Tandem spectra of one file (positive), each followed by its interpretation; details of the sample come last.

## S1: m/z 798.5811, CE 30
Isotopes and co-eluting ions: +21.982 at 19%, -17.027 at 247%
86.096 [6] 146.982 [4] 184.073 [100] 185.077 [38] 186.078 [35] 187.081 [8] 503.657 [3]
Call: Tentatively the lipid PC 36:5 (C44H78NO8P, [M+NH4]+). The selected precursor is its M+1 isotope peak. Observed at 9.7 min.

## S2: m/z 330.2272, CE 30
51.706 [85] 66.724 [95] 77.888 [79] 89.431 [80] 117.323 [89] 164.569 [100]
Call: Ion formula probably C17H32NO5+. A better scan would help confirm this. Some main peaks are unassigned, so the spectrum may be mixed. The spectrum may be mixed. Observed at 9.7 min.

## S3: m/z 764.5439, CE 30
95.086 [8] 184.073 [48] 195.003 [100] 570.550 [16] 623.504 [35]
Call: Ion formula probably C40H79NO10P+. A better scan would help confirm this. The spectrum may be mixed. Observed at 9.7 min.

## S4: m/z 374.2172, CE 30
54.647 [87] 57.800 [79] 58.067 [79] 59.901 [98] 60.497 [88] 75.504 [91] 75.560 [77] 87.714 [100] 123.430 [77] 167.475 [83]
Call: Ion formula probably C18H32NO7+. A better scan would help confirm this. Some main peaks are unassigned, so the spectrum may be mixed. The spectrum may be mixed. Observed at 9.7 min.

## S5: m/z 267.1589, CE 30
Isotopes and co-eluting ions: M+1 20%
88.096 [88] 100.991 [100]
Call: Ion formula probably C15H23O4+. A better scan would help confirm this. Some main peaks are unassigned, so the spectrum may be mixed. Observed at 9.7 min.

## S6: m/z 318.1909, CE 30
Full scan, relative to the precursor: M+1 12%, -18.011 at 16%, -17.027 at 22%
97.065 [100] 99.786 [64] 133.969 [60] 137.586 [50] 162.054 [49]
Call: Ion formula C15H28NO6+; adduct and structure open. A better scan would help confirm this. Some main peaks are unassigned, so the spectrum may be mixed. Observed at 9.7 min.

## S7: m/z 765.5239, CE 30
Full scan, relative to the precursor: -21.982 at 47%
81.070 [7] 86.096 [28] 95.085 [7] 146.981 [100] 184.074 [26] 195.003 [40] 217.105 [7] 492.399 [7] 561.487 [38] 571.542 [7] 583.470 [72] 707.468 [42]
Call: Ion formula probably C43H75NO8P+. The selected precursor is its M+1 isotope peak. Observed at 9.7 min.

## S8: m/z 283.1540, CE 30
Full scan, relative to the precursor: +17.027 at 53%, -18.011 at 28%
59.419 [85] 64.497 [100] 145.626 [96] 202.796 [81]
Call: Ion formula probably C15H23O5+. A better scan would help confirm this. Some main peaks are unassigned, so the spectrum may be mixed. Observed at 9.7 min.

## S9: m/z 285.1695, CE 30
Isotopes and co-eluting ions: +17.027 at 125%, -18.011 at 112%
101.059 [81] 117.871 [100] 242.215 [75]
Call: Ion formula probably C15H25O5+. This ion alone may not settle the call. Observed at 9.7 min.

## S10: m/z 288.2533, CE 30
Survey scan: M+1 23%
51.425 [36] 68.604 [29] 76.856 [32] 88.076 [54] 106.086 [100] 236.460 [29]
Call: Fragment formulas: 106.086 C4H12NO2+, 88.076 C4H10NO+. Likely Lauryl diethanolamide, CCCCCCCCCCCC(=O)N(CCO)CCO or a close isomer (C16H33NO3, [M+H]+). Observed at 9.7 min.
Structure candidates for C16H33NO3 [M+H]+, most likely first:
  44% Lauryl diethanolamide, CCCCCCCCCCCC(=O)N(CCO)CCO
  56% none of these

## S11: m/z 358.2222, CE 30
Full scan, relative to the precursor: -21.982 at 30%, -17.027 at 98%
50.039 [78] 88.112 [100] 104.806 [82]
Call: Ion formula probably C18H32NO6+. This ion alone may not settle the call. Some main peaks are unassigned, so the spectrum may be mixed. Observed at 9.7 min.

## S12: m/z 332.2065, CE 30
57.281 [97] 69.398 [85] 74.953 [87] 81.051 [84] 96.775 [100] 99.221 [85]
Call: Ion formula C16H30NO6+; adduct and structure open. A better scan would help confirm this. Some main peaks are unassigned, so the spectrum may be mixed. The spectrum may be mixed. Observed at 9.7 min.

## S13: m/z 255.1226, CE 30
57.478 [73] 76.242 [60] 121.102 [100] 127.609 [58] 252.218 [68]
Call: Ion formula probably C13H19O5+. This ion alone may not settle the call. Some main peaks are unassigned, so the spectrum may be mixed. The spectrum may be mixed. Observed at 9.7 min.

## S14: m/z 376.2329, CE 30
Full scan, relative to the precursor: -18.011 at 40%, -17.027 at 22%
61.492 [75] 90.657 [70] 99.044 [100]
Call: Ion formula probably C18H34NO7+. A better scan would help confirm this. Some main peaks are unassigned, so the spectrum may be mixed. Observed at 9.7 min.

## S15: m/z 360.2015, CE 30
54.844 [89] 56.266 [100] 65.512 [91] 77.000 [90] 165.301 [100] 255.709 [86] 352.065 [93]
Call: Ion formula probably C17H30NO7+. This ion alone may not settle the call. Some main peaks are unassigned, so the spectrum may be mixed. The spectrum may be mixed. Observed at 9.7 min.

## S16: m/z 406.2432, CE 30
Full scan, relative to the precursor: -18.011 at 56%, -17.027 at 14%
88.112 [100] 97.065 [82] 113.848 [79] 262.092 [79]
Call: Peaks explained: 262.092 C10H16NO7+, 97.065 C6H9O+, 88.112 C5H14N+. Ion formula probably C19H36NO8+. Observed at 9.7 min.

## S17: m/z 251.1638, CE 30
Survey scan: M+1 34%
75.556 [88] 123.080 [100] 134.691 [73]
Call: Ion formula probably C15H23O3+. A better scan would help confirm this. Some main peaks are unassigned, so the spectrum may be mixed. Observed at 9.7 min.

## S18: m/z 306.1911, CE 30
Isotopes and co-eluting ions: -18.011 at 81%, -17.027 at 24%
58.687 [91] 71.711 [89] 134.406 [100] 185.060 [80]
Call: Ion formula probably C14H28NO6+. A better scan would help confirm this. Some main peaks are unassigned, so the spectrum may be mixed. Observed at 9.7 min.

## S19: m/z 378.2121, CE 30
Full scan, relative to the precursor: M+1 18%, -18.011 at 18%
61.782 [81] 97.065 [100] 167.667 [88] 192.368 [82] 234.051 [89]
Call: Ion formula C17H32NO8+; adduct and structure open. A better scan would help confirm this. Some main peaks are unassigned, so the spectrum may be mixed. Observed at 9.7 min.

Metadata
Organism or sample type: Caenorhabditis elegans
Acquired on: Thermo Orbitrap ID-X Tribrid
Genotype: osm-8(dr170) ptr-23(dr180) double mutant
Material: whole worms (day 1 adults)
Method: positive mode lipidomics, C18
Time: day 1 adult
Medium: NGM plates with OP50, 51 mM NaCl
This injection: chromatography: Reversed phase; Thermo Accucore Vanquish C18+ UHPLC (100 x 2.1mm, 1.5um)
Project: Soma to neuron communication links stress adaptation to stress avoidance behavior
